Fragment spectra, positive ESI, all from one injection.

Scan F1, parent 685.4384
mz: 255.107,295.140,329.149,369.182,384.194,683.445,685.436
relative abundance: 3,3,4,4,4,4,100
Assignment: Tentative composition C42H63NaO4P+. Another ion of the same compound would help confirm this. Retention time: 8.4 min.

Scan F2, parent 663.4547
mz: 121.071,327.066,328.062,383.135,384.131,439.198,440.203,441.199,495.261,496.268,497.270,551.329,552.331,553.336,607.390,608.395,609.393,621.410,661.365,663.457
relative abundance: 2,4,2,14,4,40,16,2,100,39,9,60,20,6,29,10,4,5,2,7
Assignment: Ion formula C42H64O4P+; adduct and structure open. A better scan would help confirm this. Retention time: 8.6 min.

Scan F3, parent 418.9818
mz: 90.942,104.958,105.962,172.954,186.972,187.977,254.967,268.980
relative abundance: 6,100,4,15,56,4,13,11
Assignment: Reads as inorganic or metal-containing ion. Retention time: 8.8 min.

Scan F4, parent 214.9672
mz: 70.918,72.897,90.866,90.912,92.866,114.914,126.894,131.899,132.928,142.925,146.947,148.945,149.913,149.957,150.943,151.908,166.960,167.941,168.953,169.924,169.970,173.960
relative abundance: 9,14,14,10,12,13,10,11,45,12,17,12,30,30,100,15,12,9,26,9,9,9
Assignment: Reads as inorganic or metal-containing ion. Retention time: 9.2 min.

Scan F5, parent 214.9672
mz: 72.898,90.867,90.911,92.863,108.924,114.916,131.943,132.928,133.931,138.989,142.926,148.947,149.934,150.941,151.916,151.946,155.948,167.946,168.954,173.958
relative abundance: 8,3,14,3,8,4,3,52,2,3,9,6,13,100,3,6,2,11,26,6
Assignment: Reads as inorganic or metal-containing ion. Retention time: 9.9 min.

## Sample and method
Organism or sample type: Pseudo-nitzschia multistriata
Mass spectrometer: impact HD
Material: cells (endometabolome)
Study: Pseudo-nitzschia multistriata
